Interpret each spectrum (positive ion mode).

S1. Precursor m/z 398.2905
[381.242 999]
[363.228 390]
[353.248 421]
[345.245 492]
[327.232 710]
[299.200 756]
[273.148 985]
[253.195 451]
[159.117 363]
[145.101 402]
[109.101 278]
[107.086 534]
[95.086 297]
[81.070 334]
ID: Likely formula C22H36O5 ([M+NH4]+, ion C22H40NO5+). Likely class: Steroids and steroid derivatives. tR 3.6 min.
Annotated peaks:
  81.070: C6H9+
  95.086: C7H11+
  107.086: C8H11+
  109.101: C8H13+
  145.101: C11H13+
  159.117: C12H15+
  253.195: C19H25+ (loss of C3H15NO5)
  299.200: C20H27O2+ (loss of C2H13NO3)
  327.232: C22H31O2+ (loss of H9NO3)
  345.245: C22H33O3+ (loss of 2 H2O + NH3)
Candidates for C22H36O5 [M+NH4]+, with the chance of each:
  Dinorhyocholic acid, CC(C(=O)O)C1CCC2C3C(O)C(O)C4CC(O)CCC4(C)C3CCC12C 8%
  Dinoravicholic acid, CC(C(=O)O)C1C(O)CC2C3C(O)CC4CC(O)CCC4(C)C3CCC21C 4%
  none of these 88%

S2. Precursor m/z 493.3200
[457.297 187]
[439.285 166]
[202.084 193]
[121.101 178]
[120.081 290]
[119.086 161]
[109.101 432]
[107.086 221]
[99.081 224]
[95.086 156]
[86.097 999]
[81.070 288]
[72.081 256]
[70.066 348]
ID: Precursor loses 2 H2O to 457.297. Low-mass fragments fit 121.101 C9H13+, 120.081 C8H10N+, 119.086 C9H11+, 109.101 C8H13+, 107.086 C8H11+, 99.081 C6H11O+, 95.086 C7H11+, 86.097 C5H12N+, 81.070 C6H9+, 72.081 C4H10N+, 70.066 C4H8N+. tR 3.1 min.

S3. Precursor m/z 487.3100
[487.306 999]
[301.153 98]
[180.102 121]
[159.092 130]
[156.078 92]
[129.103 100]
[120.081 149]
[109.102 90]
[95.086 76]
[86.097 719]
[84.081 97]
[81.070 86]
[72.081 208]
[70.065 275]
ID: Low-mass fragments fit 159.092 C10H11N2+, 129.103 C6H13N2O+, 120.081 C8H10N+, 109.102 C8H13+, 95.086 C7H11+, 86.097 C5H12N+, 84.081 C5H10N+, 81.070 C6H9+, 72.081 C4H10N+, 70.065 C4H8N+. Tentative formulas, best first: C27H43N4O2S+ (score 0.13, explains 92%); C28H44N2O3P+ (score 0.10, explains 100%). tR 2.9 min.

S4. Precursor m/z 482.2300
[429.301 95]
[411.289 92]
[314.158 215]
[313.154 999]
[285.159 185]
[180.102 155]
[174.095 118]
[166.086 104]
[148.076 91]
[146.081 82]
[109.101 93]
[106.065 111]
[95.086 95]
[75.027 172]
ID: Low-mass fragments fit 146.081 C6H12NO3+, 109.101 C8H13+, 106.065 C7H8N+, 95.086 C7H11+. tR 3.7 min.

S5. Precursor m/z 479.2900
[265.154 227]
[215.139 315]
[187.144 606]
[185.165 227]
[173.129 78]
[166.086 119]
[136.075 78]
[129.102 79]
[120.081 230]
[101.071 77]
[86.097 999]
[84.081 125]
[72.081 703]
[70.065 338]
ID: Likely formula C24H38N4O6 ([M+H]+, ion C24H39N4O6+). tR 2.7 min.
Annotated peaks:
  70.065: C4H8N+
  72.081: C4H10N+
  84.081: C5H10N+
  86.097: C5H12N+
  101.071: C4H9N2O+
  120.081: C8H10N+
  129.102: C6H13N2O+
  136.075: C8H10NO+
  166.086: C9H12NO2+
  173.129: C8H17N2O2+
  185.165: C10H21N2O+
  187.144: C9H19N2O2+
  215.139: C10H19N2O3+
  265.154: C14H21N2O3+

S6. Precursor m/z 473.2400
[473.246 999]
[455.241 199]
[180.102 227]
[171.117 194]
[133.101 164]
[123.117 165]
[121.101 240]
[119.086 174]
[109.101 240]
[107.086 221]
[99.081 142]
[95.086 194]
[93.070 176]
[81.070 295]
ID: Low-mass fragments fit 171.117 C13H15+, 133.101 C10H13+, 123.117 C9H15+, 121.101 C9H13+, 119.086 C9H11+, 109.101 C8H13+, 107.086 C8H11+, 95.086 C7H11+, 93.070 C7H9+, 81.070 C6H9+. tR 3.4 min.

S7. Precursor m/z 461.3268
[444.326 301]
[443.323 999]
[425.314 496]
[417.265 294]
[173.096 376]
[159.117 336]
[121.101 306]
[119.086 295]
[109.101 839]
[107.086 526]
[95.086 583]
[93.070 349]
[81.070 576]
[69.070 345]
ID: Best ion formula, uncertain: C28H45O5+. tR 3.7 min.
Annotated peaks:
  69.070: C5H9+
  81.070: C6H9+
  93.070: C7H9+
  95.086: C7H11+
  107.086: C8H11+
  109.101: C8H13+
  119.086: C9H11+
  121.101: C9H13+
  159.117: C12H15+
  173.096: C12H13O+
  417.265: C25H37O5+ (loss of C3H8)

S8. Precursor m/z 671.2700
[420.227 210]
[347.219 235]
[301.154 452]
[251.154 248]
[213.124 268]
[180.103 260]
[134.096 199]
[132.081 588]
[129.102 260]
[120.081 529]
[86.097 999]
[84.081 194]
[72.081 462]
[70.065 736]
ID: Low-mass fragments fit 134.096 C9H12N+, 132.081 C9H10N+, 120.081 C8H10N+, 86.097 C5H12N+, 84.081 C5H10N+, 72.081 C4H10N+, 70.065 C4H8N+. tR 2.9 min.

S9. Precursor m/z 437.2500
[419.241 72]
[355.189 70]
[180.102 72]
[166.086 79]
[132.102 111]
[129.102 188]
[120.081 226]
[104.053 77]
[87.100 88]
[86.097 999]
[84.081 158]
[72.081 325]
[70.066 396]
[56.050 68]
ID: Low-mass fragments fit 132.102 C6H14NO2+, 120.081 C8H10N+, 86.097 C5H12N+, 84.081 C5H10N+, 72.081 C4H10N+, 70.066 C4H8N+, 56.050 C3H6N+. tR 2.7 min.

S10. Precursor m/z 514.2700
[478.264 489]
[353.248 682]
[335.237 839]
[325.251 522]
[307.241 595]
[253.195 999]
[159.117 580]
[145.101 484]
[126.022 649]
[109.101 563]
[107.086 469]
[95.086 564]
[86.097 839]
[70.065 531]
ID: Low-mass fragments fit 159.117 C12H15+, 145.101 C11H13+, 109.101 C8H13+, 107.086 C8H11+, 95.086 C7H11+, 86.097 C5H12N+, 70.065 C4H8N+. Tentative formulas, best first: C31H36N3O4+ (score 0.15, explains 91%). tR 3.2 min.

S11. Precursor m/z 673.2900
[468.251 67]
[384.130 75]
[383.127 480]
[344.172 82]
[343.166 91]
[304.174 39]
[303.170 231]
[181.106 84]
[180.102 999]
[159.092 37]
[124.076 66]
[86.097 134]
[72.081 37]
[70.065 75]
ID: Low-mass fragments fit 86.097 C5H12N+, 70.065 C4H8N+. tR 3.3 min.

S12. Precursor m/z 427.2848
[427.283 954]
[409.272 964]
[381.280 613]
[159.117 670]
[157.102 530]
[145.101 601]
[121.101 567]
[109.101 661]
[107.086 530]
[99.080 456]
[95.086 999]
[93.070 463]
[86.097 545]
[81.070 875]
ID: Precursor loses CH2O2 to 381.280. Low-mass fragments fit 159.117 C12H15+, 157.102 C12H13+, 145.101 C11H13+, 121.101 C9H13+, 109.101 C8H13+, 107.086 C8H11+, 95.086 C7H11+, 93.070 C7H9+, 86.097 C5H12N+, 81.070 C6H9+. tR 3.3 min.

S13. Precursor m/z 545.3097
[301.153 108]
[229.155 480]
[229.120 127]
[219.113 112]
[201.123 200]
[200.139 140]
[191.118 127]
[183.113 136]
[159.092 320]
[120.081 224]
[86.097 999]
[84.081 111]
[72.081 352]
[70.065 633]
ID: Likely formula C27H40N6O6 ([M+H]+, ion C27H41N6O6+). tR 2.8 min.
Annotated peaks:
  70.065: C4H8N+
  72.081: C4H10N+
  84.081: C5H10N+
  86.097: C5H12N+
  120.081: C8H10N+
  159.092: C10H11N2+
  183.113: C9H15N2O2+
  191.118: C11H15N2O+
  200.139: C9H18N3O2+
  201.123: C9H17N2O3+
  219.113: C12H15N2O2+
  229.120: C11H13N6+
  229.155: C11H21N2O3+
Candidates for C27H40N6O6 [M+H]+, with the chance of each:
  CC(C)CC(NC(=O)C(Cc1c[nH]c2ccccc12)NC(=O)C(NC(=O)C(N)CCC(N)=O)C(C)C)C(=O)O (in silico) 11%
  CCC(C)C(NC(=O)C(Cc1c[nH]c2ccccc12)NC(=O)C(NC(=O)C(N)CCC(N)=O)C(C)C)C(=O)O (in silico) 4%
  none of these 85%

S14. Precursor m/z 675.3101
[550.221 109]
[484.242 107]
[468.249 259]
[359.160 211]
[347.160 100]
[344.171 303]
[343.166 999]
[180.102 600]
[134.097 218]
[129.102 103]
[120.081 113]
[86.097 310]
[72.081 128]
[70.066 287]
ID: Low-mass fragments fit 134.097 C9H12N+, 120.081 C8H10N+, 86.097 C5H12N+, 72.081 C4H10N+, 70.066 C4H8N+. tR 3.2 min.

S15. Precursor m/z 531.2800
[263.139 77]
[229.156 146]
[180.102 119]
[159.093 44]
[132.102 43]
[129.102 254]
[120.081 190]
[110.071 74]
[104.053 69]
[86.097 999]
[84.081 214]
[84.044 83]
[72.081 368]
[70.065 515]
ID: Low-mass fragments fit 120.081 C8H10N+, 86.097 C5H12N+, 84.081 C5H10N+, 84.044 C4H6NO+, 72.081 C4H10N+, 70.065 C4H8N+. tR 2.9 min.

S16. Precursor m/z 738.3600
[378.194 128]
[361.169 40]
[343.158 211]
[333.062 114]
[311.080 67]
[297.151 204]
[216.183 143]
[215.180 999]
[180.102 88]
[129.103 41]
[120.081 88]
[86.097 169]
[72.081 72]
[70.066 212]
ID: Low-mass fragments fit 120.081 C8H10N+, 86.097 C5H12N+, 72.081 C4H10N+, 70.066 C4H8N+. tR 3.1 min.

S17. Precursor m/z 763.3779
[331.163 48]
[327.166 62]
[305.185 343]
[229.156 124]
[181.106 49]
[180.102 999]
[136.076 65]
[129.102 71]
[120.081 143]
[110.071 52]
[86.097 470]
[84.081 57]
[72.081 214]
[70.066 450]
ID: Likely formula C36H52N8O9 ([M+Na]+, ion C36H52N8NaO9+). Likely class: Polypeptides. This ion alone may not settle the call. tR 2.8 min.
Annotated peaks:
  70.066: C4H8N+
  72.081: C4H10N+
  84.081: C5H10N+
  86.097: C5H12N+
  110.071: C5H8N3+
  120.081: C8H10N+
  129.102: C6H13N2O+
  136.076: C8H10NO+
  180.102: C10H14NO2+

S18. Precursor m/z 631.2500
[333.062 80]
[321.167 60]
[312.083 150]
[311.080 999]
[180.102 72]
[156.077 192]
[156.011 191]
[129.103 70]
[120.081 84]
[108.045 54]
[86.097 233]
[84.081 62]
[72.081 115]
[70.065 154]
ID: Low-mass fragments fit 129.103 C6H13N2O+, 120.081 C8H10N+, 86.097 C5H12N+, 84.081 C5H10N+, 72.081 C4H10N+, 70.065 C4H8N+. tR 3.1 min.

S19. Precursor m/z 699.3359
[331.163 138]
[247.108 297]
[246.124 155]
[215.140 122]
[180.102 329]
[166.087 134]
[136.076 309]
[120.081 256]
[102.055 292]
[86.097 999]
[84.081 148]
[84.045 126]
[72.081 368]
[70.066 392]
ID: Low-mass fragments fit 120.081 C8H10N+, 102.055 C4H8NO2+, 86.097 C5H12N+, 84.081 C5H10N+, 84.045 C4H6NO+, 72.081 C4H10N+, 70.066 C4H8N+. tR 2.8 min.

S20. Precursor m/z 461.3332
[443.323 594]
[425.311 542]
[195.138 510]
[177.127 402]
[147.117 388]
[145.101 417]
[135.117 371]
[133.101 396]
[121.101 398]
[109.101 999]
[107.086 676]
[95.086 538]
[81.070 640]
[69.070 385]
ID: Precursor loses H2O to 443.323, 2 H2O to 425.311. Tentative formulas, best first: C22H45N4O6+ (score 0.54, explains 100%). Top candidate: [M+H]+ of C22H44N4O6. Under C22H45N4O6+: assigned ions: 443.323 C22H43N4O5+, 425.311 C22H41N4O4+, 195.138 C12H19O2+, 177.127 C12H17O+, 147.117 C11H15+, 145.101 C11H13+, 135.117 C10H15+, 133.101 C10H13+, 121.101 C9H13+, 109.101 C8H13+, 107.086 C8H11+, 95.086 C7H11+, 81.070 C6H9+, 69.070 C5H9+. tR 3.5 min.

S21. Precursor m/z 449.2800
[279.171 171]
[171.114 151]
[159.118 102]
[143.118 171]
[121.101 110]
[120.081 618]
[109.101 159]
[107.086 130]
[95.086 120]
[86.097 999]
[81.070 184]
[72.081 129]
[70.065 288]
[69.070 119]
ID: Low-mass fragments fit 159.118 C12H15+, 121.101 C9H13+, 120.081 C8H10N+, 109.101 C8H13+, 107.086 C8H11+, 95.086 C7H11+, 86.097 C5H12N+, 81.070 C6H9+, 72.081 C4H10N+, 70.065 C4H8N+, 69.070 C5H9+. Tentative formulas, best first: C28H37N2O3+ (score 0.39, explains 93%). tR 3.0 min.

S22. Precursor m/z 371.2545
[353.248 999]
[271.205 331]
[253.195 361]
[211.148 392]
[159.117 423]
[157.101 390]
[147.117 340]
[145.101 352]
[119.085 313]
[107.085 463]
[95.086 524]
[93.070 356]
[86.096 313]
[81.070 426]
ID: Low-mass fragments fit 159.117 C12H15+, 157.101 C12H13+, 147.117 C11H15+, 145.101 C11H13+, 119.085 C9H11+, 107.085 C8H11+, 95.086 C7H11+, 93.070 C7H9+, 86.096 C5H12N+, 81.070 C6H9+. tR 3.0 min.

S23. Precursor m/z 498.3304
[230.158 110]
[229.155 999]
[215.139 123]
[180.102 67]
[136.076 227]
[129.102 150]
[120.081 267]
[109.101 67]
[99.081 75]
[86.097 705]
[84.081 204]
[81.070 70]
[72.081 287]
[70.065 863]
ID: Best ion formula, uncertain: C24H44N5O6+. tR 2.8 min.
Annotated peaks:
  70.065: C4H8N+
  72.081: C4H10N+
  81.070: C6H9+
  84.081: C5H10N+
  86.097: C5H12N+
  99.081: C6H11O+
  109.101: C8H13+
  120.081: C8H10N+
  129.102: C6H13N2O+
  136.076: C8H10NO+
  180.102: C10H14NO2+
  215.139: C10H19N2O3+
  229.155: C11H21N2O3+

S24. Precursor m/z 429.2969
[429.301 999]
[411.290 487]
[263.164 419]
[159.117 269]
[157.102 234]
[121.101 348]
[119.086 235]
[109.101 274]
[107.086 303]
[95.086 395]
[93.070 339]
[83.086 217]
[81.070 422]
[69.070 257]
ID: Low-mass fragments fit 159.117 C12H15+, 157.102 C12H13+, 121.101 C9H13+, 119.086 C9H11+, 109.101 C8H13+, 107.086 C8H11+, 95.086 C7H11+, 93.070 C7H9+, 83.086 C6H11+, 81.070 C6H9+, 69.070 C5H9+. tR 3.3 min.

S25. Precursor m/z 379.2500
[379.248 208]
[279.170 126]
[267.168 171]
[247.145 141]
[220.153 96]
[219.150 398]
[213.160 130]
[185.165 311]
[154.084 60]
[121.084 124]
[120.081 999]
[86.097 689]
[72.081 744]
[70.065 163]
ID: Low-mass fragments fit 120.081 C8H10N+, 86.097 C5H12N+, 72.081 C4H10N+, 70.065 C4H8N+. tR 2.6 min.

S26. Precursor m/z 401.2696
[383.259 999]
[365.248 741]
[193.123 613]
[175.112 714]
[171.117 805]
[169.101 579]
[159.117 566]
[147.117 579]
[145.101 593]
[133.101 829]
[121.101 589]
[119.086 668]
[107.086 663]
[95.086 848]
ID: Precursor loses H2O to 383.259, 2 H2O to 365.248. Low-mass fragments fit 171.117 C13H15+, 169.101 C13H13+, 159.117 C12H15+, 147.117 C11H15+, 145.101 C11H13+, 133.101 C10H13+, 121.101 C9H13+, 119.086 C9H11+, 107.086 C8H11+, 95.086 C7H11+. tR 3.4 min.

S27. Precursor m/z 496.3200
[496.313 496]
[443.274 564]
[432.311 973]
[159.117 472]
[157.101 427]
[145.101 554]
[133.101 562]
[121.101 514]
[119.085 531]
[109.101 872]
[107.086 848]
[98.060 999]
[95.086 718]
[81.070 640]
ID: Low-mass fragments fit 159.117 C12H15+, 157.101 C12H13+, 145.101 C11H13+, 133.101 C10H13+, 121.101 C9H13+, 119.085 C9H11+, 109.101 C8H13+, 107.086 C8H11+, 95.086 C7H11+, 81.070 C6H9+. Tentative formulas, best first: C27H47NO5P+ (score 0.09, explains 96%). tR 3.4 min.

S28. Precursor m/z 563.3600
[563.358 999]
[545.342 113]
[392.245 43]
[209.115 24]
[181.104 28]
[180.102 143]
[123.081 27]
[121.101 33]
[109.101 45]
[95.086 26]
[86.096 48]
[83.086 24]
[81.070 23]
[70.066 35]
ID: Low-mass fragments fit 121.101 C9H13+, 109.101 C8H13+, 95.086 C7H11+, 86.096 C5H12N+, 83.086 C6H11+, 81.070 C6H9+, 70.066 C4H8N+. tR 3.8 min.

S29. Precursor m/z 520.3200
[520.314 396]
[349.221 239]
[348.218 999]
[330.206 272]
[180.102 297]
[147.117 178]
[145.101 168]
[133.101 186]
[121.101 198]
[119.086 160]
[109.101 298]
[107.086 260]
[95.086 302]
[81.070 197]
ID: Low-mass fragments fit 147.117 C11H15+, 145.101 C11H13+, 133.101 C10H13+, 121.101 C9H13+, 119.086 C9H11+, 109.101 C8H13+, 107.086 C8H11+, 95.086 C7H11+, 81.070 C6H9+. Tentative formulas, best first: C28H46N3O4S+ (score 0.12, explains 100%). tR 3.8 min.

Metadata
Source: Rattus norvegicus
Acquired on: Q Exactive
Study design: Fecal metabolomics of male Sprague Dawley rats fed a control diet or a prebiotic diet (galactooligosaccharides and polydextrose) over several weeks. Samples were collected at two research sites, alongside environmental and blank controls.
Material: feces
Study: ONR RatStudy
Keywords: Sleep Deprivation
